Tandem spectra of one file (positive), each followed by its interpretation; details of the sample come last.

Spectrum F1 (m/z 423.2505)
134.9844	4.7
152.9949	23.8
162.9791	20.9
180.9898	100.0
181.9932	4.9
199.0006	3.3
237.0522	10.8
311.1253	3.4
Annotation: Tentatively dibutyl 2-dibutoxyphosphorylbutanedioate, CCCCOC(=O)CC(C(=O)OCCCC)P(=O)(OCCCC)OCCCC (C20H39O7P, [M+H]+). Likely class: Organic phosphonic acids and derivatives. (p = 0.63). Eluted at 369 s.
Annotated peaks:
  237.0522 C8H14O6P+
  180.9898 C4H6O6P+
  162.9791 C4H4O5P+
  152.9949 C3H6O5P+
  134.9844 C3H4O4P+
Structure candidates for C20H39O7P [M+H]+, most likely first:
  dibutyl 2-dibutoxyphosphorylbutanedioate, CCCCOC(=O)CC(C(=O)OCCCC)P(=O)(OCCCC)OCCCC: 0.63
  not listed: 0.37

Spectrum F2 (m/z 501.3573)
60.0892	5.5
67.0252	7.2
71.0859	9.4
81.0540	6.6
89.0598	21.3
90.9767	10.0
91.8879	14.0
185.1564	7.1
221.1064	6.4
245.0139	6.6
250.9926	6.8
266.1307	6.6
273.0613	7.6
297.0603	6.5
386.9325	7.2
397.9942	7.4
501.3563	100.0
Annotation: Ion formula probably C31H49O5+. A better scan would help confirm this. Eluted at 362 s.

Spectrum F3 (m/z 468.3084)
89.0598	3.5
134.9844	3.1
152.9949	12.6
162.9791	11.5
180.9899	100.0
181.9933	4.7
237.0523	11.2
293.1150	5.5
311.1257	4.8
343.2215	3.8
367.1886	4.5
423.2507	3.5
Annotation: C22H47NO7P+; most likely C22H43O7P as [M+NH4]+. No structure assigned. (p = 0.74). Eluted at 370 s.
Annotated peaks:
  367.1886 C16H32O7P+
  311.1257 C12H24O7P+
  237.0523 C8H14O6P+
  180.9899 C4H6O6P+
  162.9791 C4H4O5P+
  152.9949 C3H6O5P+

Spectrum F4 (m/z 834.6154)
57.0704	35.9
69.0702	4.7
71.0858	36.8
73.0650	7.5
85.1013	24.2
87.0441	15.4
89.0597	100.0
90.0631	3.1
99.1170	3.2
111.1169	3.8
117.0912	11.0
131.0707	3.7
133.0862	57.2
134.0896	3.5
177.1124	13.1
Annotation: C41H88NO15+; most likely C41H84O15 as [M+NH4]+. No structure assigned. Likely class: Organooxygen compounds. (p = 0.83). Eluted at 349 s.
Annotated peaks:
  177.1124 C8H17O4+
  133.0862 C6H13O3+
  117.0912 C6H13O2+
  89.0597 C4H9O2+
  87.0441 C4H7O2+
  85.1013 C6H13+
  73.0650 C4H9O+
  71.0858 C5H11+
  69.0702 C5H9+
  57.0704 C4H9+
Structure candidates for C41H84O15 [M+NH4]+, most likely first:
  CCCCCCCCCCCCCOCCOCCOCCOCCOCCOCCOCCOCCOCCOCCOCCOCCOCCOCCO: 0.28
  CC(C)CCCCCCCCCCOCCOCCOCCOCCOCCOCCOCCOCCOCCOCCOCCOCCOCCOCCO: 0.06
  not listed: 0.66

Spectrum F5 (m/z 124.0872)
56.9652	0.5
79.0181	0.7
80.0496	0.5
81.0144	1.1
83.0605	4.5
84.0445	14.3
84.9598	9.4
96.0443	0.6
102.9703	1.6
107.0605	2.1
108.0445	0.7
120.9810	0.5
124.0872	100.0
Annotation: Ion formula probably C6H10N3+. Possibly formed in the source. Eluted at 351 s.

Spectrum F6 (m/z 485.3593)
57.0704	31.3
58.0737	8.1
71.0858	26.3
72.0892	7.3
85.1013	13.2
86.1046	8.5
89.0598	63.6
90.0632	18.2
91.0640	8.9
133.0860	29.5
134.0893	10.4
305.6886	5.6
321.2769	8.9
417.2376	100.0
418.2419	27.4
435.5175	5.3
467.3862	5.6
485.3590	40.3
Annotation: C29H50NaO4+; most likely C29H50O4 as [M+Na]+. No structure assigned. This ion alone may not settle the call. (p = 0.82). Eluted at 363 s.
Annotated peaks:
  485.3590 C29H50NaO4+ (precursor)
  321.2769 C19H38NaO2+
  85.1013 C6H13+
  71.0858 C5H11+
  57.0704 C4H9+

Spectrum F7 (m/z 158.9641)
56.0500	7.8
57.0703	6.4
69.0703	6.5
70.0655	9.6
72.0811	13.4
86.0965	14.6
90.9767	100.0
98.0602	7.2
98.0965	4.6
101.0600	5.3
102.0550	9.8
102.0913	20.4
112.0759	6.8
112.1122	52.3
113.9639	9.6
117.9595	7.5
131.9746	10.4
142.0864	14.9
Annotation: Reads as inorganic or metal-containing ion. A better scan would help confirm this. (p = 0.78). Eluted at 369 s.

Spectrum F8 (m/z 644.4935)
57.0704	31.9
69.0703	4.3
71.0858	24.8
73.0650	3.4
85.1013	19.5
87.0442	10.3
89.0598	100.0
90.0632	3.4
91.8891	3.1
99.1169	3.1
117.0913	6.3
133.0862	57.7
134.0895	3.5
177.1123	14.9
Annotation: Tentatively CCCCCCCCCCCCOCCOCCOCCOCCOCCOCCOCCOCCOCCOCCO or a related isomer (C32H66O11, [M+NH4]+). Likely class: Organooxygen compounds. (p = 0.54). Eluted at 347 s.
Annotated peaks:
  177.1123 C8H17O4+
  133.0862 C6H13O3+
  117.0913 C6H13O2+
  89.0598 C4H9O2+
  87.0442 C4H7O2+
  85.1013 C6H13+
  71.0858 C5H11+
  69.0703 C5H9+
  57.0704 C4H9+
Structure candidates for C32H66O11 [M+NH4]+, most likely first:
  CCCCCCCCCCCCOCCOCCOCCOCCOCCOCCOCCOCCOCCOCCO: 0.54
  not listed: 0.46

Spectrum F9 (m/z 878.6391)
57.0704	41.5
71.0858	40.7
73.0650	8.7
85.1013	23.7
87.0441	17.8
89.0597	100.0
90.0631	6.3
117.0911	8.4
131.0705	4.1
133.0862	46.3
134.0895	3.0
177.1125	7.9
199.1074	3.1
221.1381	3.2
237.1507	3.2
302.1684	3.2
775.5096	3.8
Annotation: Tentatively CCCCCCCCCCCCCOCCOCCOCCOCCOCCOCCOCCOCCOCCOCCOCCOCCOCCOCCOCCO or a related isomer (C43H88O16, [M+NH4]+). Likely class: Organooxygen compounds. (p = 0.51). Eluted at 353 s.
Annotated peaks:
  177.1125 C8H17O4+
  133.0862 C6H13O3+
  131.0705 C6H11O3+
  117.0911 C6H13O2+
  89.0597 C4H9O2+
  87.0441 C4H7O2+
  85.1013 C6H13+
  73.0650 C4H9O+
  71.0858 C5H11+
  57.0704 C4H9+
Structure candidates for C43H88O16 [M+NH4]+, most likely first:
  CCCCCCCCCCCCCOCCOCCOCCOCCOCCOCCOCCOCCOCCOCCOCCOCCOCCOCCOCCO: 0.28
  CC(C)CCCCCCCCCCOCCOCCOCCOCCOCCOCCOCCOCCOCCOCCOCCOCCOCCOCCOCCO: 0.07
  not listed: 0.65

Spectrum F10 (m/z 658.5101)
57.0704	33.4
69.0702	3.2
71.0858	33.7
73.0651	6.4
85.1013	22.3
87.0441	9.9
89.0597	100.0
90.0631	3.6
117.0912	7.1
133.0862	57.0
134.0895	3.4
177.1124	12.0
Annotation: Tentatively C13-Alcohol-10-ethoxylate, CCCCCCCCCCCCCOCCOCCOCCOCCOCCOCCOCCOCCOCCOCCO or a related isomer (C33H68O11, [M+NH4]+). Likely class: Organooxygen compounds. (p = 0.52). Eluted at 364 s.
Annotated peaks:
  177.1124 C8H17O4+
  133.0862 C6H13O3+
  117.0912 C6H13O2+
  89.0597 C4H9O2+
  87.0441 C4H7O2+
  85.1013 C6H13+
  73.0651 C4H9O+
  71.0858 C5H11+
  57.0704 C4H9+
Structure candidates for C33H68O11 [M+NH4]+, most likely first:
  C13-Alcohol-10-ethoxylate, CCCCCCCCCCCCCOCCOCCOCCOCCOCCOCCOCCOCCOCCOCCO: 0.38
  CC(C)CCCCCCCCCCOCCOCCOCCOCCOCCOCCOCCOCCOCCOCCO: 0.04
  not listed: 0.58

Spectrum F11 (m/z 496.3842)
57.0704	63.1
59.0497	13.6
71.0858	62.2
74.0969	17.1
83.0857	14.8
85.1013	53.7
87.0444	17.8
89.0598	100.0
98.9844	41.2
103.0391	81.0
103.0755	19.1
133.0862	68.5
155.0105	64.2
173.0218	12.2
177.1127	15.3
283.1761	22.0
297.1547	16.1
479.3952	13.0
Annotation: C25H54NO8+; most likely C25H50O8 as [M+NH4]+. No structure assigned. (p = 0.80). Eluted at 371 s.
Annotated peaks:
  297.1547 C12H25O8+
  283.1761 C12H27O7+
  177.1127 C8H17O4+
  133.0862 C6H13O3+
  103.0755 C5H11O2+
  103.0391 C4H7O3+
  89.0598 C4H9O2+
  87.0444 C4H7O2+
  85.1013 C6H13+
  83.0857 C6H11+
  71.0858 C5H11+
  59.0497 C3H7O+
  57.0704 C4H9+
Structure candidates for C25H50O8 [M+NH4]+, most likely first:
  CCCCCCCCCCCCCOCCOCCOCCOCCOCCOCC(=O)O: 0.11
  CCCCCCCCCCCCCOC(=O)COCCOCCOCCOCCOCCO (in silico): 0.07
  not listed: 0.82

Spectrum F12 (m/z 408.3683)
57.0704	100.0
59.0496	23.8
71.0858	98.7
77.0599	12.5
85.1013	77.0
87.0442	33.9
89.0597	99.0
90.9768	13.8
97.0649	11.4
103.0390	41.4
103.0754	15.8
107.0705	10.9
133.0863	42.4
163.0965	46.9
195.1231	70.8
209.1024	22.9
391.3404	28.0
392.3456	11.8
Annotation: Tentatively 2-[2-[2-(2-tetradecoxyethoxy)ethoxy]ethoxy]ethanol, CCCCCCCCCCCCCCOCCOCCOCCOCCO or a related isomer (C22H46O5, [M+NH4]+). Likely class: Organooxygen compounds. (p = 0.52). Eluted at 375 s.
Annotated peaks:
  195.1231 C8H19O5+
  163.0965 C7H15O4+
  107.0705 C4H11O3+
  103.0754 C5H11O2+
  103.0390 C4H7O3+
  97.0649 C6H9O+
  87.0442 C4H7O2+
  85.1013 C6H13+
  77.0599 C3H9O2+
  71.0858 C5H11+
  59.0496 C3H7O+
  57.0704 C4H9+
Structure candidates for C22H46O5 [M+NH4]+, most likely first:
  2-[2-[2-(2-tetradecoxyethoxy)ethoxy]ethoxy]ethanol, CCCCCCCCCCCCCCOCCOCCOCCOCCO: 0.20
  not listed: 0.80

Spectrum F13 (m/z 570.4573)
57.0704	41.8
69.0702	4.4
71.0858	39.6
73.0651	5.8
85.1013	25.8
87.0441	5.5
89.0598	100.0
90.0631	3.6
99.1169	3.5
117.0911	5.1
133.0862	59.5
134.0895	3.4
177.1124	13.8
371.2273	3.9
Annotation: Tentatively CCCCCCCCCCCCCOCCOCCOCCOCCOCCOCCOCCOCCO or a related isomer (C29H60O9, [M+NH4]+). Likely class: Organooxygen compounds. (p = 0.52). Eluted at 363 s.
Annotated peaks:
  177.1124 C8H17O4+
  133.0862 C6H13O3+
  117.0911 C6H13O2+
  89.0598 C4H9O2+
  87.0441 C4H7O2+
  85.1013 C6H13+
  73.0651 C4H9O+
  71.0858 C5H11+
  69.0702 C5H9+
  57.0704 C4H9+
Structure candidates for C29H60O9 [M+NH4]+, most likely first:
  CCCCCCCCCCCCCOCCOCCOCCOCCOCCOCCOCCOCCO: 0.41
  CC(C)CCCCCCCCCCOCCOCCOCCOCCOCCOCCOCCOCCO: 0.10
  not listed: 0.49

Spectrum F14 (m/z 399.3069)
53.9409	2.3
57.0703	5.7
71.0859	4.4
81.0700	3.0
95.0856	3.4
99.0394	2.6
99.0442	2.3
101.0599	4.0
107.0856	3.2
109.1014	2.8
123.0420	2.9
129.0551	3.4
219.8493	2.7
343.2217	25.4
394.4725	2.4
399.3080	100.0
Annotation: C21H44NaO5+; most likely C21H44O5 as [M+Na]+. No structure assigned. Likely class: Organooxygen compounds. This ion alone may not settle the call. (p = 0.80). Eluted at 369 s.
Annotated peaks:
  399.3080 C21H44NaO5+ (precursor)
  129.0551 C6H9O3+
  109.1014 C8H13+
  107.0856 C8H11+
  101.0599 C5H9O2+
  99.0442 C5H7O2+
  95.0856 C7H11+
  81.0700 C6H9+
  71.0859 C5H11+
  57.0703 C4H9+

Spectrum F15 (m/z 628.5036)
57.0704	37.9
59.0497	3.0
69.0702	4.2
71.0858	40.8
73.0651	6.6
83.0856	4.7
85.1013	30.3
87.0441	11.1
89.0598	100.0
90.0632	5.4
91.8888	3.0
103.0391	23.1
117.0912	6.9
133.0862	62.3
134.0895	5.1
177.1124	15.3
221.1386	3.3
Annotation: Small ions: 133.0862 C6H13O3+, 117.0912 C6H13O2+, 103.0391 C4H7O3+, 89.0598 C4H9O2+, 87.0441 C4H7O2+, 85.1013 C6H13+, 73.0651 C4H9O+, 71.0858 C5H11+, 57.0704 C4H9+. No formula scored well. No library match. Eluted at 370 s.

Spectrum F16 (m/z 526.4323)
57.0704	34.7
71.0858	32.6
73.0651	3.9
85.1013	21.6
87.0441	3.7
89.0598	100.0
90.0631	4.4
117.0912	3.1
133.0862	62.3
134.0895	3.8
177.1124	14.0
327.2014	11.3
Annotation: Tentatively CCCCCCCCCCCCCOCCOCCOCCOCCOCCOCCOCCO or a related isomer (C27H56O8, [M+NH4]+). Likely class: Organooxygen compounds. (p = 0.69). Eluted at 369 s.
Annotated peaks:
  327.2014 C14H31O8+
  85.1013 C6H13+
  71.0858 C5H11+
  57.0704 C4H9+
Structure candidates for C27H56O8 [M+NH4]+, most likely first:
  CCCCCCCCCCCCCOCCOCCOCCOCCOCCOCCOCCO: 0.69
  CC(C)CCCCCCCCCCOCCOCCOCCOCCOCCOCCOCCO: 0.04
  not listed: 0.27

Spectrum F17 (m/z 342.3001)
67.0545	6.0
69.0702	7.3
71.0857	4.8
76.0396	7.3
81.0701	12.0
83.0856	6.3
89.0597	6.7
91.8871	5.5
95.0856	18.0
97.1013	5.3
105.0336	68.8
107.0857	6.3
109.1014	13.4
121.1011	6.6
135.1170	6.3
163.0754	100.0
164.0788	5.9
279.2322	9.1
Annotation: Ion formula probably C20H40NO3+. (p = 0.62). Eluted at 355 s.
Annotated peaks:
  279.2322 C18H31O2+
  135.1170 C10H15+
  121.1011 C9H13+
  109.1014 C8H13+
  107.0857 C8H11+
  105.0336 C7H5O+
  97.1013 C7H13+
  95.0856 C7H11+
  83.0856 C6H11+
  81.0701 C6H9+
  76.0396 C2H6NO2+
  71.0857 C5H11+
  69.0702 C5H9+
  67.0545 C5H7+

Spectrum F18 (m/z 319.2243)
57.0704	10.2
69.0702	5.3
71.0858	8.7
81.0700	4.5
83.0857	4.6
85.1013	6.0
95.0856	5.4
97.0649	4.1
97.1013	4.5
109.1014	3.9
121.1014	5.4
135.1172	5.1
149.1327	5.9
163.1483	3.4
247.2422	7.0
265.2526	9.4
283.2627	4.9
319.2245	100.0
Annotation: Ion formula probably C18H32NaO3+. (p = 0.50). Eluted at 356 s.
Annotated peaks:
  319.2245 C18H32NaO3+ (precursor)
  163.1483 C12H19+
  149.1327 C11H17+
  135.1172 C10H15+
  121.1014 C9H13+
  109.1014 C8H13+
  97.1013 C7H13+
  97.0649 C6H9O+
  95.0856 C7H11+
  85.1013 C6H13+
  83.0857 C6H11+
  81.0700 C6H9+
  71.0858 C5H11+
  69.0702 C5H9+
  57.0704 C4H9+

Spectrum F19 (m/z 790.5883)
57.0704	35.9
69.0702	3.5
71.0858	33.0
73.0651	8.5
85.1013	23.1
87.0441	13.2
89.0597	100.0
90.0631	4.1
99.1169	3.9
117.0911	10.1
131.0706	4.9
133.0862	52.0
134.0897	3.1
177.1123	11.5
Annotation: C39H84NO14+; most likely C39H80O14 as [M+NH4]+. No structure assigned. Likely class: Organooxygen compounds. (p = 0.90). Eluted at 358 s.
Annotated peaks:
  177.1123 C8H17O4+
  133.0862 C6H13O3+
  131.0706 C6H11O3+
  117.0911 C6H13O2+
  89.0597 C4H9O2+
  87.0441 C4H7O2+
  85.1013 C6H13+
  73.0651 C4H9O+
  71.0858 C5H11+
  57.0704 C4H9+
Structure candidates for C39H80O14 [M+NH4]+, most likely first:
  CCCCCCCCCCCCCOCCOCCOCCOCCOCCOCCOCCOCCOCCOCCOCCOCCOCCO: 0.26
  CC(C)CCCCCCCCCCOCCOCCOCCOCCOCCOCCOCCOCCOCCOCCOCCOCCOCCO: 0.05
  not listed: 0.69

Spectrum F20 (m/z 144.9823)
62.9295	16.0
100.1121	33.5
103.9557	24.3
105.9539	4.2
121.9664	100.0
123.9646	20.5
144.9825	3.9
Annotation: Reads as inorganic or metal-containing ion. (p = 0.80). Eluted at 374 s.

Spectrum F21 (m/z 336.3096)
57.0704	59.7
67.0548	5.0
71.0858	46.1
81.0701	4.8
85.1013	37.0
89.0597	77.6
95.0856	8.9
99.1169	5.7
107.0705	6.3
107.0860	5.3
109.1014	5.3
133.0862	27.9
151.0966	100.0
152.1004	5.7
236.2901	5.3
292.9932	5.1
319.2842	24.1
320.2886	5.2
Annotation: [M+NH4]+ of C18H38O4; probably Triethylene Glycol Monododecyl Ether, CCCCCCCCCCCCOCCOCCOCCO or a near isomer. Likely class: Organooxygen compounds. (p = 0.78). Eluted at 354 s.
Annotated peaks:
  319.2842 C18H39O4+
  151.0966 C6H15O4+
  109.1014 C8H13+
  107.0860 C8H11+
  107.0705 C4H11O3+
  99.1169 C7H15+
  95.0856 C7H11+
  85.1013 C6H13+
  81.0701 C6H9+
  71.0858 C5H11+
  67.0548 C5H7+
  57.0704 C4H9+
Structure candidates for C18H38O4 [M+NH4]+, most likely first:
  Triethylene Glycol Monododecyl Ether, CCCCCCCCCCCCOCCOCCOCCO: 0.78
  2-[2-[2-(10-methylundecoxy)ethoxy]ethoxy]ethanol, CC(C)CCCCCCCCCOCCOCCOCCO: 0.03
  not listed: 0.19

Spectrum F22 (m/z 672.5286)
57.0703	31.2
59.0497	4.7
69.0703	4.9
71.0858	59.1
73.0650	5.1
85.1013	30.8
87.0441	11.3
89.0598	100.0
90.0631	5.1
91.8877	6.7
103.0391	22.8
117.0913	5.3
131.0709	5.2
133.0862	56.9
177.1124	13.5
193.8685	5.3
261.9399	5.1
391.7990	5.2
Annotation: Tentatively CCCCCCCCCCCCCCOCCOCCOCCOCCOCCOCCOCCOCCOCCOCCO or a related isomer (C34H70O11, [M+NH4]+). Likely class: Organooxygen compounds. (p = 0.58). Eluted at 372 s.
Annotated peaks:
  177.1124 C8H17O4+
  133.0862 C6H13O3+
  131.0709 C6H11O3+
  117.0913 C6H13O2+
  103.0391 C4H7O3+
  89.0598 C4H9O2+
  87.0441 C4H7O2+
  85.1013 C6H13+
  73.0650 C4H9O+
  71.0858 C5H11+
  69.0703 C5H9+
  59.0497 C3H7O+
  57.0703 C4H9+
Structure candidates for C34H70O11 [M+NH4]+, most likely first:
  CCCCCCCCCCCCCCOCCOCCOCCOCCOCCOCCOCCOCCOCCOCCO: 0.58
  not listed: 0.42

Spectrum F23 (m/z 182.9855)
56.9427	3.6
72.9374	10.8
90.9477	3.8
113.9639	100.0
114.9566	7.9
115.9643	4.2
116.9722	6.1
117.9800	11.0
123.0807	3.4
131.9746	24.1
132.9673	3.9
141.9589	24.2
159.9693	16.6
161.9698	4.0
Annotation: Reads as inorganic or metal-containing ion. (p = 0.80). Eluted at 368 s.

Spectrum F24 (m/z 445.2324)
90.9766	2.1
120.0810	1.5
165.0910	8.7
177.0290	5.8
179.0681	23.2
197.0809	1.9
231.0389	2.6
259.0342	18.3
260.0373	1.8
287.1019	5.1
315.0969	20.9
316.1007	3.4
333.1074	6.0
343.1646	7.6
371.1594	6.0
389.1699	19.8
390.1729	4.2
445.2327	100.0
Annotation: Tentatively dibutyl 2-dibutoxyphosphorylbutanedioate, CCCCOC(=O)CC(C(=O)OCCCC)P(=O)(OCCCC)OCCCC (C20H39O7P, [M+Na]+). Likely class: Organic phosphonic acids and derivatives. (p = 0.52). Eluted at 370 s.
Annotated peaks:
  445.2327 C20H39NaO7P+ (precursor)
  389.1699 C16H31NaO7P+
  371.1594 C16H29NaO6P+
  343.1646 C15H29NaO5P+
  333.1074 C12H23NaO7P+
  315.0969 C12H21NaO6P+
  287.1019 C11H21NaO5P+
  259.0342 C8H13NaO6P+
  231.0389 C7H13NaO5P+
  197.0809 C10H13O4+
  179.0681 C8H12NaO3+
  177.0290 C4H11NaO4P+
  165.0910 C10H13O2+
Structure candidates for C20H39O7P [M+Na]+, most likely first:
  dibutyl 2-dibutoxyphosphorylbutanedioate, CCCCOC(=O)CC(C(=O)OCCCC)P(=O)(OCCCC)OCCCC: 0.52
  CC(C)COC(=O)CC(C(=O)OCC(C)C)P(=O)(OCC(C)C)OCC(C)C (in silico): 0.06
  not listed: 0.42

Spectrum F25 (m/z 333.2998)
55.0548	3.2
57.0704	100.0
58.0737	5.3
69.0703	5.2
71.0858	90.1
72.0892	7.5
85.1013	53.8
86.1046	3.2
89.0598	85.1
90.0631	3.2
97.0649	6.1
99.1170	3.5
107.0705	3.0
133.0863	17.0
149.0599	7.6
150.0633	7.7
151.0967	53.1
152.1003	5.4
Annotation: Tentatively 2-[2-(2-tridecoxyethoxy)ethoxy]ethanol, CCCCCCCCCCCCCOCCOCCOCCO or a related isomer (C19H40O4, [M+H]+). Likely class: Organooxygen compounds. (p = 0.64). Eluted at 364 s.
Annotated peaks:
  151.0967 C6H15O4+
  97.0649 C6H9O+
  85.1013 C6H13+
  71.0858 C5H11+
  69.0703 C5H9+
  57.0704 C4H9+
Structure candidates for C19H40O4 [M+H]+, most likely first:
  2-[2-(2-tridecoxyethoxy)ethoxy]ethanol, CCCCCCCCCCCCCOCCOCCOCCO: 0.64
  2-[2-[2-(11-methyldodecoxy)ethoxy]ethoxy]ethanol, CC(C)CCCCCCCCCCOCCOCCOCCO: 0.04
  not listed: 0.32

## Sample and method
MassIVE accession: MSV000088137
